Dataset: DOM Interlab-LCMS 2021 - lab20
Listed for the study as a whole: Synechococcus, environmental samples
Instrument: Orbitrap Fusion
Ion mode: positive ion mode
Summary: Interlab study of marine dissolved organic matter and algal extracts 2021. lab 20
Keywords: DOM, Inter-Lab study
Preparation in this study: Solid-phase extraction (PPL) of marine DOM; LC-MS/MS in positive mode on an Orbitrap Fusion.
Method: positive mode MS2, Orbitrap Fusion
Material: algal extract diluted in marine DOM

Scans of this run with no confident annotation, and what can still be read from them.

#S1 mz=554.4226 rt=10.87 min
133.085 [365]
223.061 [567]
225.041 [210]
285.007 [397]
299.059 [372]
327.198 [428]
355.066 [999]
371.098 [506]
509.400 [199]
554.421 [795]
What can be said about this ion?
Tentative composition C28H60NO9+. This scan alone may not settle the call.

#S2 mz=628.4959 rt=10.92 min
130.085 [39]
133.085 [766] = C6H13O3+
177.110 [323] = C8H17O4+
221.136 [48] = C10H21O5+
283.173 [39]
327.198 [55] = C14H31O8+
371.223 [65] = C16H35O9+
415.250 [999] = C18H39O10+
611.465 [25]
628.494 [323] = C32H70NO10+ (precursor)
Identity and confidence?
Ion C32H70NO10+, likely [M+NH4]+ of C32H66O10; structure open. Confidence 0.76.
Possible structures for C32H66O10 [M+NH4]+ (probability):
- 51% CCCCCCCCCCCCCCOCCOCCOCCOCCOCCOCCOCCOCCOCCO
- 49% not listed

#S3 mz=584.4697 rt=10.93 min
130.085 [35]
133.085 [620] = C6H13O3+
177.110 [261] = C8H17O4+
221.136 [49] = C10H21O5+
283.172 [70] = C12H27O7+
283.260 [43] = C18H35O2+
311.291 [59] = C20H39O2+
327.198 [68] = C14H31O8+
371.224 [999] = C16H35O9+
584.469 [219] = C30H66NO9+ (precursor)
Annotation?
Tentative composition C30H66NO9+. Confidence 0.66.
Possible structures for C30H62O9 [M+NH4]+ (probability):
- 47% CCCCCCCCCCCCCCOCCOCCOCCOCCOCCOCCOCCOCCO
- 53% not listed

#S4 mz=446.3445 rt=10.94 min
125.095 [293] = C8H13O+
139.110 [123] = C9H15O+
203.126 [999] = C10H19O4+
217.141 [318] = C11H21O4+
231.157 [187] = C12H23O4+
245.172 [145] = C13H25O4+
259.188 [270] = C14H27O4+
273.203 [487] = C15H29O4+
305.244 [153]
415.302 [265] = C23H43O6+ (CH5N lost)
Annotation?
Ion C24H48NO6+, likely [M+NH4]+ of C24H44O6; structure open. Confidence 0.84.

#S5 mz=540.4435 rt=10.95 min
133.085 [514]
177.110 [210]
221.136 [33]
239.147 [50] = C10H23O6+
283.172 [60] = C12H27O7+
327.198 [999] = C14H31O8+
467.058 [22]
523.416 [25]
540.442 [124] = C28H62NO8+ (precursor)
Identity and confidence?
Ion C28H62NO8+, likely [M+NH4]+ of C28H58O8; structure open. Confidence 0.82.
Possible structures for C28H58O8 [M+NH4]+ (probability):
- 51% CCCCCCCCCCCCCCOCCOCCOCCOCCOCCOCCOCCO
- 3% CCCCCCCCCCCCC(C)OCCOCCOCCOCCOCCOCCOCCO (in silico)
- 46% not listed

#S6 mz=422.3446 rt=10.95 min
133.085 [259]
151.095 [47] = C6H15O4+
177.110 [77]
195.121 [999] = C8H19O5+
205.105 [62] = C9H17O5+
223.115 [259] = C9H19O6+
377.323 [219] = C21H45O5+ (CH3NO lost)
405.317 [47] = C22H45O6+ (NH3 lost)
422.344 [28] = C22H48NO6+ (precursor)
Which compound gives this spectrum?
Tentative composition C22H48NO6+. Confidence 0.62.

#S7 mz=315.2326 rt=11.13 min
133.100 [361] = C10H13+
135.115 [227] = C10H15+
137.095 [316] = C9H13O+
145.103 [238] = C8H17S+
147.115 [273] = C11H15+
161.131 [223] = C12H17+
217.193 [732] = C16H25+ (C2H10O2S lost)
235.203 [532] = C16H27O+ (C2H8OS lost)
283.206 [404] = C17H31OS+ (CH4O lost)
315.231 [999] = C18H35O2S+ (precursor)
Identity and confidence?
Ion C18H35O2S+, likely [M+H]+ of C18H34O2S; structure open. Confidence 0.84.

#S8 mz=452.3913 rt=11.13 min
130.085 [56]
133.085 [671]
148.033 [31]
151.095 [77] = C6H15O4+
177.110 [180]
195.120 [77] = C8H19O5+
239.146 [906] = C10H23O6+
285.276 [88]
329.302 [32]
435.364 [999] = C24H51O6+ (NH3 lost)
Identity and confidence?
[M+NH4]+ of C24H50O6; a weak lead is CCCCCCCCCCCCCCOCCOCCOCCOCCOCCO or something close to it. Confidence 0.51.
Possible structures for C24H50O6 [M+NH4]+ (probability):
- 43% CCCCCCCCCCCCCCOCCOCCOCCOCCOCCO
- 5% CCCCCCCCCCCCC(C)OCCOCCOCCOCCOCCO (in silico)
- 52% not listed

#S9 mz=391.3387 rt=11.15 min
130.085 [165]
133.085 [769]
135.115 [102] = C10H15+
149.022 [999]
151.095 [161] = C6H15O4+
177.110 [164]
195.121 [816] = C8H19O5+
327.285 [104]
359.292 [299]
391.340 [742] = C22H47O5+ (precursor)
Annotation?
Composition C22H47O5+; not identified further. Confidence 1.00.

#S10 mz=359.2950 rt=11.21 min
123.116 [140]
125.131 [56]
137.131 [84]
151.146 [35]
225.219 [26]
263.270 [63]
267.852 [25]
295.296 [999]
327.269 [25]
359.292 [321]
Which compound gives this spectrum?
Small ions: 137.131 C10H17+, 125.131 C9H17+, 123.116 C9H15+. Tentative formulas, best first: C21H43O2S+ (63% of fragment height). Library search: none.

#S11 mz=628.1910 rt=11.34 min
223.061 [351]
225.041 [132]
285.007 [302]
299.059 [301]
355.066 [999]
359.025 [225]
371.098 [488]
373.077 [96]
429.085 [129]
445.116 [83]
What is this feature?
Likely siloxane background ion. Confidence 0.95.

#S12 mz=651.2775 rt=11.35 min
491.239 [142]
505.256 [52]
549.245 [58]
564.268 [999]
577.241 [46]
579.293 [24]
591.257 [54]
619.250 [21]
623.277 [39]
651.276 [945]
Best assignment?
No confident formula. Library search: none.

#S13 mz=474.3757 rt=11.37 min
125.095 [230] = C8H13O+
189.110 [999] = C9H17O4+
203.126 [753] = C10H19O4+
271.224 [216] = C16H31O3+
285.240 [151] = C17H33O3+
301.234 [220] = C17H33O4+
333.275 [220]
375.323 [208] = C25H43O2+ (CH9NO4 lost)
407.348 [260]
443.333 [144] = C25H47O6+ (CH5N lost)
What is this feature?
Ion C26H52NO6+, likely [M+NH4]+ of C26H48O6; structure open. This scan alone may not settle the call. Confidence 0.88.

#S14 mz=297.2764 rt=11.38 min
121.100 [487] = C9H13+
135.115 [540] = C10H15+
139.110 [136] = C9H15O+
149.131 [433] = C11H17+
163.146 [316] = C12H19+
177.162 [191]
191.177 [149]
247.239 [999] = C18H31+ (CH6O2 lost)
256.261 [252]
265.250 [723] = C18H33O+ (CH4O lost)
What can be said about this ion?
Ion C19H37O2+, likely [M+H]+ of C19H36O2; structure open. Class: Fatty Acyls. Confidence 0.94.

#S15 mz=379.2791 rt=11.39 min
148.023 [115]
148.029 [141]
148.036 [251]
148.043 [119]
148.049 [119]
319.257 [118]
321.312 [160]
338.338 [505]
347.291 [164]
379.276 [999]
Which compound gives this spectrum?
Tentative composition C21H40NaO4+. Another ion of the same compound would help confirm this.
